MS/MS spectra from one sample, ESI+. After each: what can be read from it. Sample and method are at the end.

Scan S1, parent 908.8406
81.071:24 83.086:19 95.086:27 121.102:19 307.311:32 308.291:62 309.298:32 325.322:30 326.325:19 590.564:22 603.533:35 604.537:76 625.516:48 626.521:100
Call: Low-mass fragments fit 121.102 C9H13+, 95.086 C7H11+, 83.086 C6H11+, 81.071 C6H9+. Elutes at 32.4 min.

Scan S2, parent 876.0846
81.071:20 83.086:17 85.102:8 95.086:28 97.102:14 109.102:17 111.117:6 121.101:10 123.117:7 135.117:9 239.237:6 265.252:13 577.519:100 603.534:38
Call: Low-mass fragments fit 135.117 C10H15+, 123.117 C9H15+, 121.101 C9H13+, 111.117 C8H15+, 109.102 C8H13+, 97.102 C7H13+, 95.086 C7H11+, 85.102 C6H13+, 83.086 C6H11+, 81.071 C6H9+. Elutes at 32.5 min.

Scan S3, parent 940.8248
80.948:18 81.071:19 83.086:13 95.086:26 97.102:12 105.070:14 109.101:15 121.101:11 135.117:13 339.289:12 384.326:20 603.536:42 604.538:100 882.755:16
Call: Low-mass fragments fit 121.101 C9H13+, 109.101 C8H13+, 105.070 C8H9+, 97.102 C7H13+, 95.086 C7H11+, 83.086 C6H11+, 81.071 C6H9+. Elutes at 32.5 min.

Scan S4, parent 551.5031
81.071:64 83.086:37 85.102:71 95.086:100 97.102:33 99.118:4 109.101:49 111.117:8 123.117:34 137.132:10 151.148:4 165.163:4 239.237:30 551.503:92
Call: Best ion formula, uncertain: C35H67O4+. Likely class: Glycerolipids. Elutes at 32.5 min.
Peak assignments: m/z 551.503 C35H67O4+ (precursor); m/z 239.237 C16H31O+; m/z 137.132 C10H17+; m/z 123.117 C9H15+; m/z 111.117 C8H15+; m/z 109.101 C8H13+; m/z 97.102 C7H13+; m/z 95.086 C7H11+; m/z 85.102 C6H13+; m/z 83.086 C6H11+; m/z 81.071 C6H9+

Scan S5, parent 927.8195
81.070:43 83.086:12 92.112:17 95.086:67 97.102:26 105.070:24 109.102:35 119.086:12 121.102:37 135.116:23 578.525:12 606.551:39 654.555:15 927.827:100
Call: Best ion formula, uncertain: C59H108NO6+. Elutes at 32.5 min.

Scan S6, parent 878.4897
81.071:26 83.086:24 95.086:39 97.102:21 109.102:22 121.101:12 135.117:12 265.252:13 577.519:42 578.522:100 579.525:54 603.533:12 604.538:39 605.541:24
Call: Low-mass fragments fit 135.117 C10H15+, 121.101 C9H13+, 109.102 C8H13+, 97.102 C7H13+, 95.086 C7H11+, 83.086 C6H11+, 81.071 C6H9+. Elutes at 32.5 min.

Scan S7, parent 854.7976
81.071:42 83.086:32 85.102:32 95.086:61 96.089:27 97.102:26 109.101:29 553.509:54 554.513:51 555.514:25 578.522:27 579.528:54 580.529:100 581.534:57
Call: Low-mass fragments fit 109.101 C8H13+, 97.102 C7H13+, 95.086 C7H11+, 85.102 C6H13+, 83.086 C6H11+, 81.071 C6H9+. Elutes at 32.5 min.

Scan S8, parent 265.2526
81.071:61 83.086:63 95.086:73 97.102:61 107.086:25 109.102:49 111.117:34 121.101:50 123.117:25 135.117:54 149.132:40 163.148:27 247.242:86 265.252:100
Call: Ion formula C18H33O+; adduct and structure open. Elutes at 32.6 min.
Peak assignments: m/z 265.252 C18H33O+ (precursor); m/z 163.148 C12H19+; m/z 149.132 C11H17+; m/z 135.117 C10H15+; m/z 123.117 C9H15+; m/z 121.101 C9H13+; m/z 111.117 C8H15+; m/z 109.102 C8H13+; m/z 107.086 C8H11+; m/z 97.102 C7H13+; m/z 95.086 C7H11+; m/z 83.086 C6H11+; m/z 81.071 C6H9+

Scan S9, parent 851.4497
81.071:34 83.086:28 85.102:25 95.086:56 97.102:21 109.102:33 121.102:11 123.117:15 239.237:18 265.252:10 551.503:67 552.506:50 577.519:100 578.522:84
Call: Low-mass fragments fit 123.117 C9H15+, 121.102 C9H13+, 109.102 C8H13+, 97.102 C7H13+, 95.086 C7H11+, 85.102 C6H13+, 83.086 C6H11+, 81.071 C6H9+. Elutes at 32.6 min.

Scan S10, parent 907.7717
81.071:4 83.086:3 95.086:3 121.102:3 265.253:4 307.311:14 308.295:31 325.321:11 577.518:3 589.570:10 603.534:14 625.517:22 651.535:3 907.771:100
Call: Ion formula C57H104NaO6+; adduct and structure open. Likely class: Glycerolipids. Elutes at 32.6 min.
Peak assignments: m/z 907.771 C57H104NaO6+ (precursor); m/z 651.535 C41H72NaO4+; m/z 625.517 C39H70NaO4+; m/z 603.534 C37H72NaO4+; m/z 577.518 C35H70NaO4+; m/z 265.253 C18H33O+; m/z 121.102 C9H13+; m/z 95.086 C7H11+; m/z 83.086 C6H11+; m/z 81.071 C6H9+

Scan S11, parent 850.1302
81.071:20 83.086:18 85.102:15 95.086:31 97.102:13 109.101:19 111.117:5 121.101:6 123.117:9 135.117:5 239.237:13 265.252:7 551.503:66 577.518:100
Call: Low-mass fragments fit 123.117 C9H15+, 121.101 C9H13+, 111.117 C8H15+, 109.101 C8H13+, 97.102 C7H13+, 95.086 C7H11+, 85.102 C6H13+, 83.086 C6H11+, 81.071 C6H9+. Elutes at 32.6 min.

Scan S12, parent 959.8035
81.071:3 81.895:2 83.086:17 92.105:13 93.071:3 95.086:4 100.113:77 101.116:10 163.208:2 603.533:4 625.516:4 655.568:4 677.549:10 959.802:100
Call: Ion formula C61H108NaO6+; adduct and structure open. Another ion of the same compound would help confirm this. Elutes at 32.6 min.

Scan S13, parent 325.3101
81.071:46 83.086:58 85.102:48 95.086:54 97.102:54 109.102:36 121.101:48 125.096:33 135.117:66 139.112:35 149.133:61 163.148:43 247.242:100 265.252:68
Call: Ion formula C21H41O2+; adduct and structure open. Likely class: Fatty Acyls. Elutes at 32.6 min.
Peak assignments: m/z 163.148 C12H19+; m/z 149.133 C11H17+; m/z 139.112 C9H15O+; m/z 135.117 C10H15+; m/z 125.096 C8H13O+; m/z 121.101 C9H13+; m/z 109.102 C8H13+; m/z 97.102 C7H13+; m/z 95.086 C7H11+; m/z 85.102 C6H13+; m/z 83.086 C6H11+; m/z 81.071 C6H9+

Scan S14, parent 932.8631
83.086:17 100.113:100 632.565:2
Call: Best ion formula, uncertain: C59H114NO6+. A better scan would help confirm this. Elutes at 32.6 min.
Peak assignments: m/z 83.086 C6H11+

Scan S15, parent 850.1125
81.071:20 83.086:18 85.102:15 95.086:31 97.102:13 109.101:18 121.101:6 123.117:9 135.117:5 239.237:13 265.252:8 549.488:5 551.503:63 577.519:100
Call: Low-mass fragments fit 123.117 C9H15+, 121.101 C9H13+, 109.101 C8H13+, 97.102 C7H13+, 95.086 C7H11+, 85.102 C6H13+, 83.086 C6H11+, 81.071 C6H9+. Elutes at 32.6 min.

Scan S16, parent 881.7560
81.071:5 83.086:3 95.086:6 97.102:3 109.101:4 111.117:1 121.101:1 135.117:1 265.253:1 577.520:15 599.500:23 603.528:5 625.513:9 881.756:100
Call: Ion formula C55H102NaO6+; adduct and structure open. Elutes at 32.7 min.

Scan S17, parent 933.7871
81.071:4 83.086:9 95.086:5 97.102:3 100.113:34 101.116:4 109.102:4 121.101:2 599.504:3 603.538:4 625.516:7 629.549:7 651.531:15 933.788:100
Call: Ion formula C59H106NaO6+; adduct and structure open. Another ion of the same compound would help confirm this. Elutes at 32.7 min.

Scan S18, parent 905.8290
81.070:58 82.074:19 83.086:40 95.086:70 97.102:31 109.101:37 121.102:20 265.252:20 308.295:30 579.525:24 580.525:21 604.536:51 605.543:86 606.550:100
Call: Best ion formula, uncertain: C56H109N2O6+. Another ion of the same compound would help confirm this. Elutes at 32.7 min.
Peak assignments: m/z 606.550 C38H72NO4+; m/z 308.295 C20H38NO+; m/z 121.102 C9H13+; m/z 109.101 C8H13+; m/z 97.102 C7H13+; m/z 95.086 C7H11+; m/z 83.086 C6H11+; m/z 81.070 C6H9+

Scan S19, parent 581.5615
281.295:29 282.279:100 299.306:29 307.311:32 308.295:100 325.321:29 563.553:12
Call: Ion C36H73N2O3+, likely [M+H]+ of C36H72N2O3; structure open. Elutes at 32.7 min.

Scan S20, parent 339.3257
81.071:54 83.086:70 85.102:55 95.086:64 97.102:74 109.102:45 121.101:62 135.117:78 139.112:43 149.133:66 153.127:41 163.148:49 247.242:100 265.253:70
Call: Ion formula C22H43O2+; adduct and structure open. Likely class: Fatty Acyls. Elutes at 32.7 min.
Peak assignments: m/z 163.148 C12H19+; m/z 153.127 C10H17O+; m/z 149.133 C11H17+; m/z 139.112 C9H15O+; m/z 135.117 C10H15+; m/z 121.101 C9H13+; m/z 109.102 C8H13+; m/z 97.102 C7H13+; m/z 95.086 C7H11+; m/z 85.102 C6H13+; m/z 83.086 C6H11+; m/z 81.071 C6H9+

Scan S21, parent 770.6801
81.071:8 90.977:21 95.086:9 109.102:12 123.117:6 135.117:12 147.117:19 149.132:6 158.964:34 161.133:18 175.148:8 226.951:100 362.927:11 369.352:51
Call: Low-mass fragments fit 161.133 C12H17+, 135.117 C10H15+, 123.117 C9H15+, 109.102 C8H13+, 95.086 C7H11+, 81.071 C6H9+. Elutes at 32.7 min.

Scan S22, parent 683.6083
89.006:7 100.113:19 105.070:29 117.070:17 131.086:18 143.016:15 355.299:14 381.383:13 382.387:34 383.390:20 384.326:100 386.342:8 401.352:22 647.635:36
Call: Precursor loses HCl to 647.635. Low-mass fragments fit 131.086 C10H11+, 117.070 C9H9+, 105.070 C8H9+, 100.113 C6H14N+. Elutes at 32.7 min.

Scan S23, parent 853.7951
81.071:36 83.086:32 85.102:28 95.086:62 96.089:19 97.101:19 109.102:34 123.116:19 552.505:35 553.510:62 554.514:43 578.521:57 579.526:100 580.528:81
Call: Low-mass fragments fit 109.102 C8H13+, 97.101 C7H13+, 95.086 C7H11+, 85.102 C6H13+, 83.086 C6H11+, 81.071 C6H9+. Elutes at 32.8 min.

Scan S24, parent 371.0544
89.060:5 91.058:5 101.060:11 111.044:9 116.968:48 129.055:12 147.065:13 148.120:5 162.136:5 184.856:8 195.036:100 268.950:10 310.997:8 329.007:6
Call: Reads as metal adduct ion. Elutes at 32.8 min.

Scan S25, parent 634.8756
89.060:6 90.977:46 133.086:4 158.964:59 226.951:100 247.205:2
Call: Reads as inorganic or metal-containing ion. Elutes at 32.8 min.

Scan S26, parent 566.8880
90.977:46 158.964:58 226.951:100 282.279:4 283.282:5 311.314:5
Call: Reads as inorganic or metal-containing ion. Elutes at 32.8 min.

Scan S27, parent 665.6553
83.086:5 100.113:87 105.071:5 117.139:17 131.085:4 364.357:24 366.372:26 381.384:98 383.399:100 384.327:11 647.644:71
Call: Ion C42H85N2O3+, likely [M+H]+ of C42H84N2O3; structure open. Elutes at 32.8 min.

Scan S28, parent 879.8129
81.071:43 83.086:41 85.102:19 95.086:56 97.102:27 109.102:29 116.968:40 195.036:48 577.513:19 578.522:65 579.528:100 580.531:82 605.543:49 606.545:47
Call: Best ion formula, uncertain: C54H107N2O6+. Another ion of the same compound would help confirm this. Elutes at 32.8 min.

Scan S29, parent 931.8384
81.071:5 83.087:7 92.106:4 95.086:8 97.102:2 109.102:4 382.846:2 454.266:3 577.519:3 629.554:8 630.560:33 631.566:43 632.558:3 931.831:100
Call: Low-mass fragments fit 109.102 C8H13+, 97.102 C7H13+, 95.086 C7H11+, 81.071 C6H9+. Elutes at 32.8 min.

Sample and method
Organism: Homo sapiens
MS platform: Exactive (Thermo Scientific)
Material: hepatoma cells
Strain: HepG2
Extract: chloroform/methanol
Treatment: untreated control
Data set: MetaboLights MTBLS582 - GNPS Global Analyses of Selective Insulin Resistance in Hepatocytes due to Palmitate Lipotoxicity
